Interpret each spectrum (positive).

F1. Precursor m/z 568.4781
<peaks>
71.0855 | 13 C5H11+,
73.0647 | 7 C4H9O+,
85.1014 | 12 C6H13+,
89.0598 | 100,
99.1169 | 11 C7H15+,
113.1322 | 8 C8H17+,
117.0906 | 8 C6H13O2+,
133.0862 | 93,
134.0896 | 7,
169.1951 | 14 C12H25+,
177.1125 | 63,
178.1166 | 7,
213.2214 | 19 C14H29O+,
221.1390 | 20,
257.2480 | 36 C16H33O2+,
258.2503 | 6,
283.1758 | 7 C12H27O7+,
301.2738 | 22 C18H37O3+,
327.2010 | 38 C14H31O8+,
495.3891 | 54 C26H55O8+ (loss of C4H11N),
496.3925 | 15,
568.4772 | 40 C30H66NO8+ precursor
</peaks>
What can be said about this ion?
[M+NH4]+ of C30H62O8; a weak lead is CCCCCCCCCCCCCCCCOCCOCCOCCOCCOCCOCCOCCO or something close to it. Likely class: Organooxygen compounds. Eluted at 19.8 min.
Chance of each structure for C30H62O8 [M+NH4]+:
CCCCCCCCCCCCOCCOCCOCCOCCOCCOCCOCCOC(C)(C)C (in silico) 0.11
CCCCCCCCCCCCOCCOCCOCCOCCOCCOCCOCCOCCCC 0.06
CCCCCCCCCCCCCCCCOCCOCCOCCOCCOCCOCCOCCO 0.04
not listed 0.79

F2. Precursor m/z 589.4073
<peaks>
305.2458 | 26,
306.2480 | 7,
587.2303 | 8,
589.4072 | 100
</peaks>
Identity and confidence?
Ion formula C30H62KO8+; adduct and structure open. This ion alone may not settle the call. Eluted at 19.8 min.

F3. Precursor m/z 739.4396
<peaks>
91.0544 | 4 C7H7+,
195.0031 | 7,
489.2470 | 6,
491.2616 | 3 C25H40NaO8+,
739.4390 | 100 C41H64NaO10+ precursor
</peaks>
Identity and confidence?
Ion formula probably C41H64NaO10+. This scan alone may not settle the call. Eluted at 19.8 min.

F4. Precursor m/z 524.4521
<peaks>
71.0857 | 14 C5H11+,
85.1015 | 11 C6H13+,
89.0598 | 95,
99.1172 | 6 C7H15+,
113.1328 | 6 C8H17+,
117.0914 | 9 C6H13O2+,
133.0862 | 100,
169.1953 | 14 C12H25+,
177.1127 | 53,
178.1162 | 5,
195.1227 | 8 C8H19O5+,
213.2218 | 18 C14H29O+,
221.1387 | 12,
239.1488 | 6 C10H23O6+,
257.2479 | 33 C16H33O2+,
258.2514 | 5,
283.1757 | 57 C12H27O7+,
284.1789 | 7,
301.2740 | 16,
451.3634 | 82 C24H51O7+ (loss of C4H11N),
452.3668 | 17,
524.4529 | 20 C28H62NO7+ precursor
</peaks>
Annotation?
C28H62NO7+; most likely C28H58O7 as [M+NH4]+. No structure assigned. Eluted at 19.9 min.
Chance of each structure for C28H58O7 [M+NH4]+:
CCCCCCCCCCCCOCCOCCOCCOCCOCCOCCOC(C)(C)C (in silico) 0.12
not listed 0.88

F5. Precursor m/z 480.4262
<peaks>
71.0855 | 14 C5H11+,
73.0646 | 4 C4H9O+,
85.1013 | 12 C6H13+,
89.0597 | 86,
90.0628 | 5,
99.1172 | 9 C7H15+,
113.1326 | 11 C8H17+,
133.0863 | 92,
151.0969 | 9 C6H15O4+,
169.1954 | 12 C12H25+,
177.1126 | 32,
195.1233 | 10 C8H19O5+,
213.2221 | 12 C14H29O+,
221.1391 | 6,
239.1493 | 75 C10H23O6+,
240.1529 | 10,
257.2483 | 22 C16H33O2+,
301.2745 | 7,
363.3116 | 4 C20H43O5+,
407.3374 | 100 C22H47O6+ (loss of C4H11N),
408.3407 | 25,
480.4262 | 7 C26H58NO6+ precursor
</peaks>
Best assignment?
[M+NH4]+ of C26H54O6; a weak lead is CCCCCCCCCCCCOCCOCCOCCOCCOCCOCCCC or something close to it. Eluted at 20.0 min.

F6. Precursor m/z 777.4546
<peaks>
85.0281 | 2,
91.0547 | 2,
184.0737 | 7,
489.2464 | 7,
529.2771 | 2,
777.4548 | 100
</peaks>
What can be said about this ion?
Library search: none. No formula scored well. Low-mass fragments fit 91.0547 C7H7+, 85.0281 C4H5O2+. Commonly read as 91.0547 (benzyl or tropylium), though other structures fit. Eluted at 20.0 min.

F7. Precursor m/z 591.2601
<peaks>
400.1681 | 4,
401.1760 | 4,
405.2069 | 3,
413.1768 | 3,
414.1835 | 4,
415.1906 | 10,
416.1957 | 4,
427.1918 | 3,
428.1993 | 3,
429.2067 | 11,
430.2131 | 6 C26H28N3O3+,
431.2207 | 4,
433.2018 | 3,
443.2220 | 4,
444.2298 | 4 C27H30N3O3+,
459.2182 | 3 C30H27N4O+,
461.1968 | 4 C29H25N4O2+,
461.2319 | 3,
475.2120 | 3 C30H27N4O2+,
531.2390 | 5 C33H31N4O3+ (loss of C2H4O2),
559.2336 | 3 C34H31N4O4+ (loss of CH4O),
591.2601 | 100 C35H35N4O5+ precursor
</peaks>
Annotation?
Ion formula probably C35H35N4O5+. Likely class: Tetrapyrroles and derivatives. Eluted at 20.1 min.
Chance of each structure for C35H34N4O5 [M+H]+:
C=CC1=C(C)c2cc3[nH]c(cc4nc(cc5[nH]c(cc1n2)c(C)c5C(=O)CC(=O)OC)C(CCC(=O)O)=C4C)c(C)c3C=C 0.22
C=Cc1c(C)c2cc3nc(c4c5nc(cc6[nH]c(cc1[nH]2)c(C)c6CC)C(C)=C5C(=O)OC(=O)C4)C1(CC1CC(=O)O)C3C 0.03
not listed 0.75

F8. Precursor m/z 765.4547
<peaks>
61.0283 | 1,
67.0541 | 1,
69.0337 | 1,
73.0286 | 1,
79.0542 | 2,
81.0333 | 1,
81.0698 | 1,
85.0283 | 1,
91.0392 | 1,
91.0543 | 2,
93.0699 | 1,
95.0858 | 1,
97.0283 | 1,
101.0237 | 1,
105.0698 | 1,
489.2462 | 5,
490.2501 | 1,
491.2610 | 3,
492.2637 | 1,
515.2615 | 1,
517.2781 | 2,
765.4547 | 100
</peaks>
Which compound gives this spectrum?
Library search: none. No formula scored well. Low-mass fragments fit 105.0698 C8H9+, 101.0237 C4H5O3+, 95.0858 C7H11+, 93.0699 C7H9+, 91.0543 C7H7+, 91.0392 C3H7O3+, 85.0283 C4H5O2+, 81.0698 C6H9+, 79.0542 C6H7+, 73.0286 C3H5O2+, 69.0337 C4H5O+, 67.0541 C5H7+, 61.0283 C2H5O2+. Commonly read as 91.0543 (benzyl or tropylium), though other structures fit. Eluted at 20.2 min.

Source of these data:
Sample origin: Pseudo-nitzschia multistriata
MS platform: Bruker Daltonics maXis series
Study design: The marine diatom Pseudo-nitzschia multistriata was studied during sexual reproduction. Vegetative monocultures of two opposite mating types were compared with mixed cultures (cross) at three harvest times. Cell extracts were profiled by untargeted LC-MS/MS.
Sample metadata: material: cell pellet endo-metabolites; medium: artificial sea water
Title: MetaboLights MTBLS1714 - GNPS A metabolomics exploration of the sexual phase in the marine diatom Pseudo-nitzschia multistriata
